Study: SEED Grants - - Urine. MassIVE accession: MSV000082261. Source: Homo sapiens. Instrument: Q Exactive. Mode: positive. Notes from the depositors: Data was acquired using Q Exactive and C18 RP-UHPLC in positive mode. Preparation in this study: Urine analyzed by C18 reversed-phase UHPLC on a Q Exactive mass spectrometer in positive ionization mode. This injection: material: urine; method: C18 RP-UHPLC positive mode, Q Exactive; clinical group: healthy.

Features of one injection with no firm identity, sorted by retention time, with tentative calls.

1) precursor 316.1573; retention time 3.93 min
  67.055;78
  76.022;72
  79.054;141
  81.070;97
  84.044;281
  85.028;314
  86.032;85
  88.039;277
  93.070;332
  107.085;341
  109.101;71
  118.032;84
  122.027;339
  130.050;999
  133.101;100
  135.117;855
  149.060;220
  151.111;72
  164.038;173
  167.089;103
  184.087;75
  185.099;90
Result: Ion C15H26NO4S+, likely [M+H]+ of C15H25NO4S; structure open. This scan alone may not settle the call.
Peak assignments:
m/z 185.099 C10H17OS+
m/z 167.089 C10H15S+
m/z 164.038 C5H10NO3S+
m/z 151.111 C10H15O+
m/z 149.060 C9H9O2+
m/z 135.117 C10H15+
m/z 133.101 C10H13+
m/z 130.050 C5H8NO3+
m/z 122.027 C3H8NO2S+
m/z 118.032 C4H8NOS+
m/z 109.101 C8H13+
m/z 107.085 C8H11+
m/z 93.070 C7H9+
m/z 88.039 C3H6NO2+
m/z 85.028 C4H5O2+
m/z 84.044 C4H6NO+
m/z 81.070 C6H9+
m/z 79.054 C6H7+
m/z 76.022 C2H6NS+
m/z 67.055 C5H7+

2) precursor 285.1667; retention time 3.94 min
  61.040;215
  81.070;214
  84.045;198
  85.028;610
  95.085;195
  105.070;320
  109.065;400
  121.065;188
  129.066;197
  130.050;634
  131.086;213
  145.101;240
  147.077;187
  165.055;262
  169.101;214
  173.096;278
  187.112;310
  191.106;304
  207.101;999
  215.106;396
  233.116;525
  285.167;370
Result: Low-mass fragments fit 169.101 C13H13+, 145.101 C11H13+, 131.086 C10H11+, 105.070 C8H9+, 95.085 C7H11+, 85.028 C4H5O2+, 84.045 C4H6NO+, 81.070 C6H9+. No formula scored well. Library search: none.

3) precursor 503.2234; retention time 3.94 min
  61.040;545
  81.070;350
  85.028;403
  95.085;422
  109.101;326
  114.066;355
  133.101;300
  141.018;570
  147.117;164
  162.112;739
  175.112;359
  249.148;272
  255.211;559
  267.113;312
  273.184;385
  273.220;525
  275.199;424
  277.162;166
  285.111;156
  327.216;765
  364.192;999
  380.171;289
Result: Ion C25H36NaO9+, likely [M+Na]+ of C25H36O9; structure open. This scan alone may not settle the call.
Peak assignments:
m/z 327.216 C18H31O5+
m/z 285.111 C15H18NaO4+
m/z 275.199 C18H27O2+
m/z 273.184 C18H25O2+
m/z 255.211 C19H27+
m/z 249.148 C15H21O3+
m/z 175.112 C12H15O+
m/z 147.117 C11H15+
m/z 141.018 C6H5O4+
m/z 133.101 C10H13+
m/z 109.101 C8H13+
m/z 95.085 C7H11+
m/z 85.028 C4H5O2+
m/z 81.070 C6H9+

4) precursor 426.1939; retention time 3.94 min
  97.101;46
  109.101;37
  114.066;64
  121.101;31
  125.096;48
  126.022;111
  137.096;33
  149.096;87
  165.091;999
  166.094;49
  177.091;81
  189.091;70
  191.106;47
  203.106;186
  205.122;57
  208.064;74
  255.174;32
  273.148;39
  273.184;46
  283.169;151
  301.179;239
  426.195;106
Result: Ion C21H32NO6S+, likely [M+H]+ of C21H31NO6S; structure open.
Peak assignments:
m/z 426.195 C21H32NO6S+ (precursor)
m/z 301.179 C19H25O3+
m/z 283.169 C19H23O2+
m/z 273.184 C18H25O2+
m/z 208.064 C7H14NO4S+
m/z 205.122 C13H17O2+
m/z 203.106 C13H15O2+
m/z 191.106 C12H15O2+
m/z 189.091 C12H13O2+
m/z 177.091 C11H13O2+
m/z 165.091 C10H13O2+
m/z 149.096 C10H13O+
m/z 126.022 C2H8NO3S+
m/z 125.096 C8H13O+
m/z 97.101 C7H13+

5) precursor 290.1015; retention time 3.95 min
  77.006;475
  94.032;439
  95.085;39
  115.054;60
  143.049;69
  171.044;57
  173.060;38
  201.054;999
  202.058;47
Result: Best ion formula, uncertain: C15H16NO5+.
Peak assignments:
m/z 201.054 C12H9O3+ (C3H7NO2 lost)
m/z 171.044 C11H7O2+
m/z 143.049 C10H7O+
m/z 115.054 C9H7+

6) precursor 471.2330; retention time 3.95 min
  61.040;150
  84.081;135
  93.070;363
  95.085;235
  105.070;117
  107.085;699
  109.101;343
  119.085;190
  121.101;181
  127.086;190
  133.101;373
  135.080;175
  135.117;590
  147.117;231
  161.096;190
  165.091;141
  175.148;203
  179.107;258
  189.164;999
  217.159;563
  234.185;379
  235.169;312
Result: Tentative formulas, best first: C22H35N2O9+ 0.66. Assuming C22H35N2O9+: peaks explained: 235.169 C15H23O2+, 234.185 C15H24NO+, 217.159 C15H21O+, 189.164 C14H21+, 179.107 C11H15O2+, 175.148 C13H19+, 165.091 C10H13O2+, 161.096 C11H13O+, 147.117 C11H15+, 135.117 C10H15+, 135.080 C9H11O+, 133.101 C10H13+, 127.086 C6H11N2O+, 121.101 C9H13+, 119.085 C9H11+, 109.101 C8H13+, 107.085 C8H11+, 105.070 C8H9+, 95.085 C7H11+, 93.070 C7H9+, 84.081 C5H10N+. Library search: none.

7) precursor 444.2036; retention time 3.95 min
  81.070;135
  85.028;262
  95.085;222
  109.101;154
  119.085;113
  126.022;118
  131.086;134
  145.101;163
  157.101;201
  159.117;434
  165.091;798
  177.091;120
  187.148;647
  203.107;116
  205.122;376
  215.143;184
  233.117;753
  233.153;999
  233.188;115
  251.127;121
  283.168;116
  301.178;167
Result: Best ion formula, uncertain: C21H34NO7S+. This ion alone may not settle the call.
Peak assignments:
m/z 251.127 C14H19O4+
m/z 233.153 C15H21O2+
m/z 233.117 C14H17O3+
m/z 215.143 C15H19O+
m/z 205.122 C13H17O2+
m/z 203.107 C13H15O2+
m/z 187.148 C14H19+
m/z 177.091 C11H13O2+
m/z 165.091 C10H13O2+
m/z 159.117 C12H15+
m/z 157.101 C12H13+
m/z 145.101 C11H13+
m/z 131.086 C10H11+
m/z 126.022 C2H8NO3S+
m/z 119.085 C9H11+
m/z 109.101 C8H13+
m/z 95.085 C7H11+
m/z 85.028 C4H5O2+
m/z 81.070 C6H9+

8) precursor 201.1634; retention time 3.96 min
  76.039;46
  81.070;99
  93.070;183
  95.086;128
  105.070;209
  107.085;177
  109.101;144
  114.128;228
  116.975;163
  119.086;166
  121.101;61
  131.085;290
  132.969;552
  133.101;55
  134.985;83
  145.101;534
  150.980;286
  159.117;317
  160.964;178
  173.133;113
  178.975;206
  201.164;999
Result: Ion formula C15H21+; adduct and structure open.
Peak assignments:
m/z 201.164 C15H21+ (precursor)
m/z 173.133 C13H17+ (C2H4 lost)
m/z 159.117 C12H15+ (C3H6 lost)
m/z 145.101 C11H13+ (C4H8 lost)
m/z 133.101 C10H13+ (C5H8 lost)
m/z 131.085 C10H11+ (C5H10 lost)
m/z 121.101 C9H13+ (C6H8 lost)
m/z 119.086 C9H11+ (C6H10 lost)
m/z 109.101 C8H13+ (C7H8 lost)
m/z 107.085 C8H11+ (C7H10 lost)
m/z 105.070 C8H9+ (C7H12 lost)
m/z 95.086 C7H11+
m/z 93.070 C7H9+
m/z 81.070 C6H9+

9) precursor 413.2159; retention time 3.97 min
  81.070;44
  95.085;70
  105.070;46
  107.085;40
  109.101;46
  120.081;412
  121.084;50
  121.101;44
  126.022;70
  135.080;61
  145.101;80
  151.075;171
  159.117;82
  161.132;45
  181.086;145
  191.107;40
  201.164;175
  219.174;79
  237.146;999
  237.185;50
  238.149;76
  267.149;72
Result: Low-mass fragments fit 159.117 C12H15+, 145.101 C11H13+, 135.080 C9H11O+, 120.081 C8H10N+, 95.085 C7H11+. No formula scored well. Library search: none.

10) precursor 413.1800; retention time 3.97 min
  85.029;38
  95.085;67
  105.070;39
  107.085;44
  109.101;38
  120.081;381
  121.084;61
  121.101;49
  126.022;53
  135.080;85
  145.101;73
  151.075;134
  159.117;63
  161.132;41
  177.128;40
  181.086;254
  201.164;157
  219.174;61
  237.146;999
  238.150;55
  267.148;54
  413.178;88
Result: Low-mass fragments fit 159.117 C12H15+, 145.101 C11H13+, 135.080 C9H11O+, 120.081 C8H10N+, 95.085 C7H11+. No formula scored well. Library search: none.

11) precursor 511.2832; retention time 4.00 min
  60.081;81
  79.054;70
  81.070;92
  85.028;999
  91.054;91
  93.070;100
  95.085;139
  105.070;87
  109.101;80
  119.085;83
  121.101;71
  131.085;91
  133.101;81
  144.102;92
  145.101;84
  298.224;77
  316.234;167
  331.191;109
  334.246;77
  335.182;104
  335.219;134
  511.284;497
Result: Low-mass fragments fit 145.101 C11H13+, 144.102 C7H14NO2+, 133.101 C10H13+, 131.085 C10H11+, 121.101 C9H13+, 119.085 C9H11+, 109.101 C8H13+, 105.070 C8H9+, 95.085 C7H11+, 93.070 C7H9+, 91.054 C7H7+, 85.028 C4H5O2+, 81.070 C6H9+, 79.054 C6H7+, 60.081 C3H10N+. Tentative formulas, best first: C26H43N2O6S+ 0.43. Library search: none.

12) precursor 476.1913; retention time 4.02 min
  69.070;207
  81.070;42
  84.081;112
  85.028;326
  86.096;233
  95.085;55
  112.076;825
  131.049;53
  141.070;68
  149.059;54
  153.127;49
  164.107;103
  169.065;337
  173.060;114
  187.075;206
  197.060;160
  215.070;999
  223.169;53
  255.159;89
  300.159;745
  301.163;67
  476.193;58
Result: Ion C24H30NO9+, likely [M+H]+ of C24H29NO9; structure open.
Peak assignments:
m/z 476.193 C24H30NO9+ (precursor)
m/z 300.159 C18H22NO3+
m/z 255.159 C14H23O4+
m/z 223.169 C14H23O2+
m/z 215.070 C13H11O3+
m/z 197.060 C13H9O2+
m/z 187.075 C12H11O2+
m/z 173.060 C11H9O2+
m/z 169.065 C12H9O+
m/z 164.107 C10H14NO+
m/z 153.127 C10H17O+
m/z 149.059 C9H9O2+
m/z 141.070 C11H9+
m/z 131.049 C9H7O+
m/z 112.076 C6H10NO+
m/z 95.085 C7H11+
m/z 86.096 C5H12N+
m/z 85.028 C4H5O2+
m/z 84.081 C5H10N+
m/z 81.070 C6H9+
m/z 69.070 C5H9+

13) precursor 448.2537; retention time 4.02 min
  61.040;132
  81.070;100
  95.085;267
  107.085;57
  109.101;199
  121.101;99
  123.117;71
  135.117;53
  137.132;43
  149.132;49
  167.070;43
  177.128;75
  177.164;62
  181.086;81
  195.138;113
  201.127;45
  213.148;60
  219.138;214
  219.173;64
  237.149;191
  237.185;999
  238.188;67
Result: Ion C21H38NO9+, likely [M+NH4]+ of C21H34O9; structure open.
Peak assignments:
m/z 237.185 C15H25O2+
m/z 237.149 C14H21O3+
m/z 219.138 C14H19O2+
m/z 213.148 C12H21O3+
m/z 201.127 C14H17O+
m/z 195.138 C12H19O2+
m/z 181.086 C10H13O3+
m/z 177.164 C13H21+
m/z 177.128 C12H17O+
m/z 167.070 C9H11O3+
m/z 149.132 C11H17+
m/z 137.132 C10H17+
m/z 135.117 C10H15+
m/z 123.117 C9H15+
m/z 121.101 C9H13+
m/z 109.101 C8H13+
m/z 107.085 C8H11+
m/z 95.085 C7H11+
m/z 81.070 C6H9+

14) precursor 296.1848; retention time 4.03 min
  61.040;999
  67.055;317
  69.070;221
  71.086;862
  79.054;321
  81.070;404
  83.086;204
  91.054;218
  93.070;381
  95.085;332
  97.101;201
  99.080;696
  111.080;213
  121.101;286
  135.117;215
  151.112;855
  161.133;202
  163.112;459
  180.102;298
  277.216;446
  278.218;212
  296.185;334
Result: Best ion formula, uncertain: C16H26NO4+. This ion alone may not settle the call.
Peak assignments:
m/z 296.185 C16H26NO4+ (precursor)
m/z 180.102 C10H14NO2+
m/z 163.112 C11H15O+
m/z 161.133 C12H17+
m/z 151.112 C10H15O+
m/z 135.117 C10H15+
m/z 121.101 C9H13+
m/z 111.080 C7H11O+
m/z 99.080 C6H11O+
m/z 97.101 C7H13+
m/z 95.085 C7H11+
m/z 93.070 C7H9+
m/z 91.054 C7H7+
m/z 83.086 C6H11+
m/z 81.070 C6H9+
m/z 79.054 C6H7+
m/z 71.086 C5H11+
m/z 69.070 C5H9+
m/z 67.055 C5H7+

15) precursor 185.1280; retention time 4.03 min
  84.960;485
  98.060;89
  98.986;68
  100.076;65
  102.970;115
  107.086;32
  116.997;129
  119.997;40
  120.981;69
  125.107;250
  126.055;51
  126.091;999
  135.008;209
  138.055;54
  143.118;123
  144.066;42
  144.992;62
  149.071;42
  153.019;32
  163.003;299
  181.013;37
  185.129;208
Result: Ion C9H17N2O2+, likely [M+H]+ of C9H16N2O2; structure open.
Possible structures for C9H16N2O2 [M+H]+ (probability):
0.46 N-[3-(2-oxopyrrolidin-1-yl)propyl]acetamide, CC(=O)NCCCN1CCCC1=O
0.54 none of these
Peak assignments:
m/z 185.129 C9H17N2O2+ (precursor)
m/z 143.118 C7H15N2O+ (C2H2O lost)
m/z 126.091 C7H12NO+ (C2H5NO lost)
m/z 126.055 C6H8NO2+ (C3H9N lost)
m/z 125.107 C7H13N2+ (C2H4O2 lost)
m/z 100.076 C5H10NO+ (C4H7NO lost)
m/z 98.060 C5H8NO+ (C4H9NO lost)
